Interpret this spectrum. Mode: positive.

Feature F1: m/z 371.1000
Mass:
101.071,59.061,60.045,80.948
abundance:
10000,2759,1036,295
Fragments with one fitting formula: 101.071 C4H9N2O+, 60.045 C2H6NO+, 59.061 C2H7N2+. It comes off at 117 s.

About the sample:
MS platform: Q Exactive
Preparation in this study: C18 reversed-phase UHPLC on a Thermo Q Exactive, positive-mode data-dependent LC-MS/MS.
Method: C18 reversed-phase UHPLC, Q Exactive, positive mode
Material: standard mix
Run type: standard
Title: EMP 500 Metabolomics
Keywords: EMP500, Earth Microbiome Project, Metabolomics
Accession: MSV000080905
